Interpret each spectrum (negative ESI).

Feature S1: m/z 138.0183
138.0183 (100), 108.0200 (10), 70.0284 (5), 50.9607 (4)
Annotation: Reads as inorganic or metal-containing ion. This scan alone may not settle the call. Estimated probability 0.78. tR 11.3 min. Collision energy 21.5.

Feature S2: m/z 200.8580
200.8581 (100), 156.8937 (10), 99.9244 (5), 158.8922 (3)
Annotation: Reads as inorganic or metal-containing ion. Estimated probability 0.80. tR 11.3 min. Collision energy 21.5.

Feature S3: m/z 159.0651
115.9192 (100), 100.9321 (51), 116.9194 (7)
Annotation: Reads as inorganic or metal-containing ion. Estimated probability 0.80. The spectrum may be mixed. tR 11.3 min. Collision energy 21.5.

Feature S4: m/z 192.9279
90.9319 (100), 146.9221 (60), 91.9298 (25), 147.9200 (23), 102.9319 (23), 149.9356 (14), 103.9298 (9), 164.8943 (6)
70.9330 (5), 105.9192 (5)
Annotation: Reads as inorganic or metal-containing ion. Estimated probability 0.80. tR 11.3 min. Collision energy 21.5.

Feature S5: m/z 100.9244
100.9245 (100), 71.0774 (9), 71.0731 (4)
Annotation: Reads as inorganic or metal-containing ion. This scan alone may not settle the call. Estimated probability 0.78. The spectrum may be mixed. tR 11.4 min. Collision energy 21.5.

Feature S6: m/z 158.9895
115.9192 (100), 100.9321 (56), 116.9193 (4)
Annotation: Reads as inorganic or metal-containing ion. Estimated probability 0.80. The spectrum may be mixed. tR 11.4 min. Collision energy 21.5.

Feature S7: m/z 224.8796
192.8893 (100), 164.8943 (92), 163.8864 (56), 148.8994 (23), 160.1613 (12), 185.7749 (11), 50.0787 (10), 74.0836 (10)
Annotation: Reads as inorganic or metal-containing ion. Estimated probability 0.80. tR 11.4 min. Collision energy 21.5.

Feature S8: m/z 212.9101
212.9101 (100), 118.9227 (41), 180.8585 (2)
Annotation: Reads as inorganic or metal-containing ion. Estimated probability 0.80. tR 11.4 min. Collision energy 21.5.

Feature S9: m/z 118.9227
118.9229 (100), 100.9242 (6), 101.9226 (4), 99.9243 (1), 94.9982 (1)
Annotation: Reads as inorganic or metal-containing ion. Estimated probability 0.80. tR 11.4 min. Collision energy 21.5.

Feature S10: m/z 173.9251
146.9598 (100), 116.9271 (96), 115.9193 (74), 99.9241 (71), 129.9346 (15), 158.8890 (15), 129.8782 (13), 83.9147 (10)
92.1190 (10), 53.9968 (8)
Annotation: Reads as inorganic or metal-containing ion. Estimated probability 0.80. tR 11.4 min. Collision energy 21.5.

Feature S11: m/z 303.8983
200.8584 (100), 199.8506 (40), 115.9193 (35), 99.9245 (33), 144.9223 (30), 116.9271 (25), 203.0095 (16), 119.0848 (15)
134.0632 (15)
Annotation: Reads as inorganic or metal-containing ion. Estimated probability 0.80. tR 11.4 min. Collision energy 21.5.

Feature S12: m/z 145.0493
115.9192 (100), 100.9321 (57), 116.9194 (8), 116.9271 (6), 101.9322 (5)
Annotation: Reads as inorganic or metal-containing ion. Estimated probability 0.80. The spectrum may be mixed. tR 11.4 min. Collision energy 21.5.

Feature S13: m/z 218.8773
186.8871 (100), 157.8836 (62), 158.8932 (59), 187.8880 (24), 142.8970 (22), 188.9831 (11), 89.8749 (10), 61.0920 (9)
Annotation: Reads as inorganic or metal-containing ion. Estimated probability 0.80. tR 11.4 min. Collision energy 21.5.

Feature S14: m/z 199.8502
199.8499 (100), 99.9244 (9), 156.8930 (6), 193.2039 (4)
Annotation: Reads as inorganic or metal-containing ion. This scan alone may not settle the call. Estimated probability 0.78. tR 11.4 min. Collision energy 21.5.

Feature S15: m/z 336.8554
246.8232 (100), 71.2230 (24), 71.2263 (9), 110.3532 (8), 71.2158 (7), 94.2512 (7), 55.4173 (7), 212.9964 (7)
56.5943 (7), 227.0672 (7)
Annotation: Reads as inorganic or metal-containing ion. This scan alone may not settle the call. Estimated probability 0.78. tR 11.4 min. Collision energy 21.5.

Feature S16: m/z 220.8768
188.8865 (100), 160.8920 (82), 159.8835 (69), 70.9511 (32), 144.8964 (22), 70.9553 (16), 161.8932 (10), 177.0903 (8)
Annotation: Reads as inorganic or metal-containing ion. Estimated probability 0.80. tR 11.4 min. Collision energy 21.5.

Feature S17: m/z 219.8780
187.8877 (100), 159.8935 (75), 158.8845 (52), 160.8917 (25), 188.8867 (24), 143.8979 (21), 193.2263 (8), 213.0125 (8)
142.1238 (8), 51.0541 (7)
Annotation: Reads as inorganic or metal-containing ion. Estimated probability 0.80. tR 11.4 min. Collision energy 21.5.

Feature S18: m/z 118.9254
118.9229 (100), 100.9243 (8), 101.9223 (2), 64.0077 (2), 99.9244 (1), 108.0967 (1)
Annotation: Reads as inorganic or metal-containing ion. Estimated probability 0.65. tR 11.4 min. Collision energy 21.5.

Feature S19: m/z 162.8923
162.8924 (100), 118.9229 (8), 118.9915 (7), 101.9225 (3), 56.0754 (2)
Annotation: Reads as inorganic or metal-containing ion. This scan alone may not settle the call. Estimated probability 0.78. tR 11.4 min. Collision energy 21.5.

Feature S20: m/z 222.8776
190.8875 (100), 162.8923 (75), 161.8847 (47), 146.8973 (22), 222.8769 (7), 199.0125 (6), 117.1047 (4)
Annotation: Reads as inorganic or metal-containing ion. Estimated probability 0.80. tR 11.4 min. Collision energy 21.5.

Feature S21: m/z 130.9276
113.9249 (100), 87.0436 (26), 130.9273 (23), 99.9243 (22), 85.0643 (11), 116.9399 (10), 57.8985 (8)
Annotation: Reads as inorganic or metal-containing ion. Estimated probability 0.80. tR 11.4 min. Collision energy 21.5.

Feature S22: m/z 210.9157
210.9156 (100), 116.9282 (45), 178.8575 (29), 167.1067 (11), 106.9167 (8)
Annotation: Reads as inorganic or metal-containing ion. This scan alone may not settle the call. Estimated probability 0.78. tR 11.4 min. Collision energy 21.5.

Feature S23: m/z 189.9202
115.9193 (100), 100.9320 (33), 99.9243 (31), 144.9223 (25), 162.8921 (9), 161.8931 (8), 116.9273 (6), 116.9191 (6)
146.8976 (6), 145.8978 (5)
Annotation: Reads as inorganic or metal-containing ion. Estimated probability 0.80. tR 11.4 min. Collision energy 21.5.

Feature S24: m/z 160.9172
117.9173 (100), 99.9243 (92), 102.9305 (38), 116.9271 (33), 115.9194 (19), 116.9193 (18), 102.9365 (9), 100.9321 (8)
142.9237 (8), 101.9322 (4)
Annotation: Reads as inorganic or metal-containing ion. Estimated probability 0.80. The spectrum may be mixed. tR 11.4 min. Collision energy 21.5.

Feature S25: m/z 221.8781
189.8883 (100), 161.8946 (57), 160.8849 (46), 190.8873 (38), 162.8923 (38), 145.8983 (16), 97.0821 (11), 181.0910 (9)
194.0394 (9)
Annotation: Reads as inorganic or metal-containing ion. Estimated probability 0.80. tR 11.4 min. Collision energy 21.5.

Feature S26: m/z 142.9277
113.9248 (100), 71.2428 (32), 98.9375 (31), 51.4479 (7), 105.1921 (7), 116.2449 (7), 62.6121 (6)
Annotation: Reads as inorganic or metal-containing ion. This scan alone may not settle the call. Estimated probability 0.78. tR 11.4 min. Collision energy 21.5.

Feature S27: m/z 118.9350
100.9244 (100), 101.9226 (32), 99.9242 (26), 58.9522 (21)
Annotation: Reads as inorganic or metal-containing ion. This scan alone may not settle the call. Estimated probability 0.78. The spectrum may be mixed. tR 11.4 min. Collision energy 21.5.

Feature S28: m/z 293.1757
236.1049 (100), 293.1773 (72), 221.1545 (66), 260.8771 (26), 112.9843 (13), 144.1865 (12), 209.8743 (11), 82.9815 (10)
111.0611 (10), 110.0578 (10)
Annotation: Ranked ion formulas (unconfirmed): C17H25O4- (score 0.77, explains 42%). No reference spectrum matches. tR 11.4 min. Collision energy 21.5.

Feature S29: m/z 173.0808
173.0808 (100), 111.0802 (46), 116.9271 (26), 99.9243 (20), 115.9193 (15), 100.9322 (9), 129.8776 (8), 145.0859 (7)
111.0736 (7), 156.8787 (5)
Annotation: Reads as inorganic or metal-containing ion. This scan alone may not settle the call. Estimated probability 0.78. tR 11.5 min. Collision energy 21.5.

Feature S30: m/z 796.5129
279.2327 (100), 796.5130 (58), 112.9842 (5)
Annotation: Tentative composition C43H75NO10P-. Another ion of the same compound would help confirm this. Estimated probability 0.87. tR 11.5 min. Collision energy 21.5.
Assigned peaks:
  796.5130: C43H75NO10P- precursor
  279.2327: C18H31O2-

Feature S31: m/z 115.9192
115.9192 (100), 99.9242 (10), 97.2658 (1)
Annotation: Reads as inorganic or metal-containing ion. This scan alone may not settle the call. Estimated probability 0.78. tR 11.5 min. Collision energy 21.5.

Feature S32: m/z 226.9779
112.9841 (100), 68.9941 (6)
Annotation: Reads as inorganic or metal-containing ion. Estimated probability 0.65. tR 11.5 min. Collision energy 21.5.

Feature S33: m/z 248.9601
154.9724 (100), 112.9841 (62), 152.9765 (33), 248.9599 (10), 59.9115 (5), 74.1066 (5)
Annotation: Reads as inorganic or metal-containing ion. Estimated probability 0.80. tR 11.5 min. Collision energy 21.5.

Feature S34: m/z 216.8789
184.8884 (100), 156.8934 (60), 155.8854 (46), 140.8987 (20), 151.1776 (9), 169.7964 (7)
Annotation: Reads as inorganic or metal-containing ion. Estimated probability 0.80. tR 11.5 min. Collision energy 21.5.

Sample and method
Source: Solanum lycopersicum
Mass spectrometer: Thermo Q Exactive Plus Orbitrap
Preparation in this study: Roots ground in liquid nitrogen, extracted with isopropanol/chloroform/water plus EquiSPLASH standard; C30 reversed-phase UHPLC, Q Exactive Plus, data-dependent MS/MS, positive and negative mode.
Sample metadata: strain: Moneymaker; material: roots; method: C30 reversed phase, negative mode; extract: isopropanol/chloroform/methanol lipid extraction; treatment: control (no waterlogging)
Dataset: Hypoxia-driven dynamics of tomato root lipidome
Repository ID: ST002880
